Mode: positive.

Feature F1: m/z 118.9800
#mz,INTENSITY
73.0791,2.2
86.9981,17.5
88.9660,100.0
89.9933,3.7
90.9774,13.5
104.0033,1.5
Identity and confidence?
Likely inorganic or metal-containing ion. A better scan would help confirm this. It comes off at 12.7 min.

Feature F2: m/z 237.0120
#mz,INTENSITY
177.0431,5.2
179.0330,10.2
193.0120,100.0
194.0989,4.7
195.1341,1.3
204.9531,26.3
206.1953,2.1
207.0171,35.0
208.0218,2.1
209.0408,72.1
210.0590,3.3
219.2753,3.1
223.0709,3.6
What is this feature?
Likely inorganic or metal-containing ion. A better scan would help confirm this. It comes off at 12.5 min.

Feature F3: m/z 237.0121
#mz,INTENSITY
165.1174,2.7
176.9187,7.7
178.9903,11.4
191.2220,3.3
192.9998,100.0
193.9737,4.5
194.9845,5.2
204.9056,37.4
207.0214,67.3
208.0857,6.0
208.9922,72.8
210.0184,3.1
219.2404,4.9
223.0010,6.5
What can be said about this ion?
Likely inorganic or metal-containing ion. A better scan would help confirm this. It comes off at 12.0 min.

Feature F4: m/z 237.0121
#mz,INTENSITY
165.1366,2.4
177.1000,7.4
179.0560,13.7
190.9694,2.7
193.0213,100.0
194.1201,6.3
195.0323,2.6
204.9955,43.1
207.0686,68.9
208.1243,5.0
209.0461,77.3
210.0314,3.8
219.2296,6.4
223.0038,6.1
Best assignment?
Likely inorganic or metal-containing ion. A better scan would help confirm this. It comes off at 12.1 min.

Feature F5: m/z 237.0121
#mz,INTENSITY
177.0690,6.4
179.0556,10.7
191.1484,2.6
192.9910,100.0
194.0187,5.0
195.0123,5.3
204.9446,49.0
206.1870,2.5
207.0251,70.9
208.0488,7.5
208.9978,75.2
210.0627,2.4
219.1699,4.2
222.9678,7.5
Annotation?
Likely inorganic or metal-containing ion. A better scan would help confirm this. It comes off at 12.1 min.

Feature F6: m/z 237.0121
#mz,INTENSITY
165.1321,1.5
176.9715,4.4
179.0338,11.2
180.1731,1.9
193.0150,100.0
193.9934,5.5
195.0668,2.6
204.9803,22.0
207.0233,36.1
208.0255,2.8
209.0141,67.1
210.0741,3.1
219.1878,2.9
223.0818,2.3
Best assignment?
Likely inorganic or metal-containing ion. A better scan would help confirm this. It comes off at 12.6 min.

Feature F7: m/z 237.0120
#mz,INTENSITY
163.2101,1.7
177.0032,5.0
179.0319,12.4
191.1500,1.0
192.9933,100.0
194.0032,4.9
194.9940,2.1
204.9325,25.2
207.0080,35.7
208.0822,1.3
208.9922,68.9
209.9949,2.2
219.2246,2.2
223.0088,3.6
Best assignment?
Likely inorganic or metal-containing ion. A better scan would help confirm this. It comes off at 12.6 min.

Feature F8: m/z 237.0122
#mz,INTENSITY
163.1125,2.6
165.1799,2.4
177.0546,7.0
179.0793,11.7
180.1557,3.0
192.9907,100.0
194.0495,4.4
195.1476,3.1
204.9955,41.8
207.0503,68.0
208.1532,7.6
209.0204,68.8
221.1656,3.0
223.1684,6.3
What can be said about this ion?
Likely inorganic or metal-containing ion. A better scan would help confirm this. It comes off at 12.0 min.

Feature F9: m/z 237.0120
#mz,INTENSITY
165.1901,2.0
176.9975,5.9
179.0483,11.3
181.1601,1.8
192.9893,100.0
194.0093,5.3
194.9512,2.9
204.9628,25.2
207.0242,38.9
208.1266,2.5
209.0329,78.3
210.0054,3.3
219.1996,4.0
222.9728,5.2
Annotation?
Likely inorganic or metal-containing ion. A better scan would help confirm this. It comes off at 12.6 min.

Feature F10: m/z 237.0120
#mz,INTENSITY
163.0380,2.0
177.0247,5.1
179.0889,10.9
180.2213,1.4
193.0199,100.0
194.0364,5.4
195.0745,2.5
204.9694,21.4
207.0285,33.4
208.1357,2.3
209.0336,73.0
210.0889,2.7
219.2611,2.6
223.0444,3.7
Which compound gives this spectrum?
Likely inorganic or metal-containing ion. A better scan would help confirm this. It comes off at 12.5 min.

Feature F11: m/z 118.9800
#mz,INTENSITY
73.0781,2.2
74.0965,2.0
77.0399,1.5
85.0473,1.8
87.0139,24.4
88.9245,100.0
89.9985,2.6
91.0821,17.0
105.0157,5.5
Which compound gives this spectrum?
Likely inorganic or metal-containing ion. A better scan would help confirm this. It comes off at 12.5 min.

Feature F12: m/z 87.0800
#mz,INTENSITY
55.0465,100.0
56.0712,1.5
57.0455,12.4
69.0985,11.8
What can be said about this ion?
Tentative composition C5H11O+. A better scan would help confirm this. Some main peaks are unassigned, so the spectrum may be mixed. It comes off at 12.0 min.

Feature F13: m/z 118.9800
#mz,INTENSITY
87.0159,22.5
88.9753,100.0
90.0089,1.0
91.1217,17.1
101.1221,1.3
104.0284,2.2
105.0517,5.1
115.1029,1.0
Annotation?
Likely inorganic or metal-containing ion. A better scan would help confirm this. It comes off at 12.6 min.

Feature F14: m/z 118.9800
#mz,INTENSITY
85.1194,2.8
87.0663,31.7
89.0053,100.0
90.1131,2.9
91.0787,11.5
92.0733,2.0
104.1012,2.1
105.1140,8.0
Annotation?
Likely inorganic or metal-containing ion. A better scan would help confirm this. It comes off at 12.6 min.

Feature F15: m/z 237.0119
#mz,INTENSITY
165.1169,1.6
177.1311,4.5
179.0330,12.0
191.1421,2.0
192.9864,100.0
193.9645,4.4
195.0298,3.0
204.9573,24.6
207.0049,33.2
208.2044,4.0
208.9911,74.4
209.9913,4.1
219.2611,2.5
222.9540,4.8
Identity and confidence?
Likely inorganic or metal-containing ion. A better scan would help confirm this. It comes off at 12.6 min.

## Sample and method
Source: Homo sapiens
Mass spectrometer: LTQ Orbitrap Velos (Thermo Scientific)
Material: maternal plasma
Dataset: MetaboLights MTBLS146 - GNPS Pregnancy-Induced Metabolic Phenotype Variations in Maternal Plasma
Tags: Homo sapiens
Accession: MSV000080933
